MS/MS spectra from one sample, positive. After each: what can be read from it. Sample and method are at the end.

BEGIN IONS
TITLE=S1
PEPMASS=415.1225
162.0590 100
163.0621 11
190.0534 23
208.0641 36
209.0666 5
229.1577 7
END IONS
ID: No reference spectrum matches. Candidate ion formulas, none certain: C14H27N2O8S2+, score 0.10. tR 3.0 min.

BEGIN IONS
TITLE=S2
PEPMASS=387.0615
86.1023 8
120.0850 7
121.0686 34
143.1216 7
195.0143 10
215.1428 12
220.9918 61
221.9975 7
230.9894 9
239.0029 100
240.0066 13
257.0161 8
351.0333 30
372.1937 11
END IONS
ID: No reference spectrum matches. Candidate ion formulas, none certain: C16H14F3N2O4S+, score 0.36; C13H15N4O8S+, score 0.19. tR 3.5 min.

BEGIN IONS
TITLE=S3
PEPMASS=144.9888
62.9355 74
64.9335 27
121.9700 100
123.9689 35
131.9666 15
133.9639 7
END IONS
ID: Reads as inorganic or metal-containing ion. tR 3.8 min.

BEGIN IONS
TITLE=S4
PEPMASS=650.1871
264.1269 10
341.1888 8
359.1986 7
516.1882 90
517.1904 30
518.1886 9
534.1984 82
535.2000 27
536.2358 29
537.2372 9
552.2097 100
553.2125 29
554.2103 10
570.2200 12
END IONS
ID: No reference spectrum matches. Formula: undetermined. Neutral losses: HPO3 to 570.2200, H3PO4 to 552.2097. tR 4.3 min.

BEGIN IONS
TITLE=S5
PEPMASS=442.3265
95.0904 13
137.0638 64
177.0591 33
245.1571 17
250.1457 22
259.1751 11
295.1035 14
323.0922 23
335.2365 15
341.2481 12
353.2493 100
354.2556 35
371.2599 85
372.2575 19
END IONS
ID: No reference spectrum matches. Formula: undetermined. tR 4.6 min.

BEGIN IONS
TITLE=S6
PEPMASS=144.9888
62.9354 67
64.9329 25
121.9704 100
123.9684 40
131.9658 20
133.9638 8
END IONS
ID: Reads as inorganic or metal-containing ion. tR 4.9 min.

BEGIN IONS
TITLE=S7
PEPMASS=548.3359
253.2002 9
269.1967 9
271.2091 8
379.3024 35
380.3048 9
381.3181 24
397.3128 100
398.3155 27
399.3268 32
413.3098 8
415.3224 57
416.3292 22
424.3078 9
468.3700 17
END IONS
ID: Main product ions: 468.3700 C27H50NO5+, 424.3078 C24H42NO5+, 416.3292 C23H47NO3P+, 271.2091 C19H27O+. Tentative composition C27H51NO8P+. tR 5.0 min.

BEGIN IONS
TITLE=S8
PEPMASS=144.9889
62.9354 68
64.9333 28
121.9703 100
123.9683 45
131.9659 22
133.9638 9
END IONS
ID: Reads as inorganic or metal-containing ion. tR 5.4 min.

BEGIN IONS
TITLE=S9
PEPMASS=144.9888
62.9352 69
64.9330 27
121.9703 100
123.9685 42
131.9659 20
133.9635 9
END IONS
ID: Reads as inorganic or metal-containing ion. tR 6.5 min.

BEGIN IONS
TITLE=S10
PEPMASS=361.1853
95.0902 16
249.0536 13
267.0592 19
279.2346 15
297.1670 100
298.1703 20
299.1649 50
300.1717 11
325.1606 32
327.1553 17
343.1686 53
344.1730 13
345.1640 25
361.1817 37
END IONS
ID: Fragment formulas: 299.1649 C19H23O3+, 297.1670 C20H25S+. Tentative composition C21H29O3S+. tR 7.0 min.

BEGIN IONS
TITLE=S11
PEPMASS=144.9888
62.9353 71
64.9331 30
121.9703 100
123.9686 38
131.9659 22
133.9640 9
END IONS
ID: Reads as inorganic or metal-containing ion. tR 7.0 min.

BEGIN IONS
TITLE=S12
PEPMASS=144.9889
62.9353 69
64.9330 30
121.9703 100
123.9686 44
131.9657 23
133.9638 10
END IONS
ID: Reads as inorganic or metal-containing ion. tR 7.6 min.

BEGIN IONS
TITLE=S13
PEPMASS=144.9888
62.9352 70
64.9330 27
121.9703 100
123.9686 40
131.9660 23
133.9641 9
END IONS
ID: Reads as inorganic or metal-containing ion. tR 8.7 min.

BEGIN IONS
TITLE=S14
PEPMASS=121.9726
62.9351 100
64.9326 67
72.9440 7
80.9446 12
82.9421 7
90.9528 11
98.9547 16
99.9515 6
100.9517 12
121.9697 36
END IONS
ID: Reads as inorganic or metal-containing ion. tR 8.7 min.

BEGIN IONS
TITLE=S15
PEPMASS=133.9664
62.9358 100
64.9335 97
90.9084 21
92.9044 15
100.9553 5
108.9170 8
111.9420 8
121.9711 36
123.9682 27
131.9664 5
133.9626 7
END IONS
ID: Reads as inorganic or metal-containing ion. tR 8.8 min.

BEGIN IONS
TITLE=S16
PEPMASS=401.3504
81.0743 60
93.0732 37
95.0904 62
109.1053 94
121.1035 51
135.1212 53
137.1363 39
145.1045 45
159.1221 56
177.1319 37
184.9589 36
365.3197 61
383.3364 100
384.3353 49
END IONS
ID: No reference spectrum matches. Formula: undetermined. tR 9.0 min.

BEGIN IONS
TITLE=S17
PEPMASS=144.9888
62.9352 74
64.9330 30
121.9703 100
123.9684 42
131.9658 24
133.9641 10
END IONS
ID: Reads as inorganic or metal-containing ion. tR 9.2 min.

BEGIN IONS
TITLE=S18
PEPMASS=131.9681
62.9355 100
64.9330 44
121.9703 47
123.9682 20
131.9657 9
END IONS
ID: Reads as inorganic or metal-containing ion. tR 9.4 min.

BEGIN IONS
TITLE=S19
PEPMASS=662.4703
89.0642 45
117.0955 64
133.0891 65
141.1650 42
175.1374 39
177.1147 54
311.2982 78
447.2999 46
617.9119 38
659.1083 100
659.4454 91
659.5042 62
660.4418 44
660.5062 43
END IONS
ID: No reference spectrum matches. Formula: undetermined. tR 9.6 min.

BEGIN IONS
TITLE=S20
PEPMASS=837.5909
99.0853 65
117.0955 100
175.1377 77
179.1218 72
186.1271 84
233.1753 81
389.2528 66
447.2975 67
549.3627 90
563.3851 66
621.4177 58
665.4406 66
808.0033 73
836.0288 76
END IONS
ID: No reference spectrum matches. Formula: undetermined. tR 9.7 min.

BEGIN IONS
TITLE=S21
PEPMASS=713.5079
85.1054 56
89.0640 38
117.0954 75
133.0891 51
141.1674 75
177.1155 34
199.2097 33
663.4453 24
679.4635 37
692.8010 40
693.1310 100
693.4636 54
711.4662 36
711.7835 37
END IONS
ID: Tentative composition C36H73O13+. tR 9.8 min.

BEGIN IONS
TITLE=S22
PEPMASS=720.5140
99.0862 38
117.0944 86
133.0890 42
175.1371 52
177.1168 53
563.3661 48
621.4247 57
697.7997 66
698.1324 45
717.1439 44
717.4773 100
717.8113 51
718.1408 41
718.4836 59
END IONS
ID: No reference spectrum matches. Formula: undetermined. tR 10.0 min.

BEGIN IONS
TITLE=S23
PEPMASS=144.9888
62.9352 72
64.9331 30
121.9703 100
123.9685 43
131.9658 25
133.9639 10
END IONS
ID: Reads as inorganic or metal-containing ion. tR 10.3 min.

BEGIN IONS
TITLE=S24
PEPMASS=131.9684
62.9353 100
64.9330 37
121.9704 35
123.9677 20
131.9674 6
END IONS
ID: Reads as inorganic or metal-containing ion. tR 10.5 min.

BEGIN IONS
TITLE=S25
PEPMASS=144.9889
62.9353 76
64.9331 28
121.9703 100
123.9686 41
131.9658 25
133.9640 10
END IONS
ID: Reads as inorganic or metal-containing ion. tR 10.8 min.

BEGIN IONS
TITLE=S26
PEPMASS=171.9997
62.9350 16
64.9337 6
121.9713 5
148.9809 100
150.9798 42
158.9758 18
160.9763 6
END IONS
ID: Reads as inorganic or metal-containing ion. tR 11.1 min.

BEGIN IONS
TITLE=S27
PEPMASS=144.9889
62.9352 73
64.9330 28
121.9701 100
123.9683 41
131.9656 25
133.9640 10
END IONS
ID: Reads as inorganic or metal-containing ion. tR 11.3 min.

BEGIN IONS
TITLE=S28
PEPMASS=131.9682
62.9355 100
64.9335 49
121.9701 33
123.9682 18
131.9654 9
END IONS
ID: Reads as inorganic or metal-containing ion. tR 11.6 min.

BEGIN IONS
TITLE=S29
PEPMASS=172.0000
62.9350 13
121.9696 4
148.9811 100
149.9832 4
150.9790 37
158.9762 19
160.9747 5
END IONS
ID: Reads as inorganic or metal-containing ion. tR 11.6 min.

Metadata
Instrument: impact
Run type: pooled QC
Method: LC-MS C18 positive ESI, maXis Impact
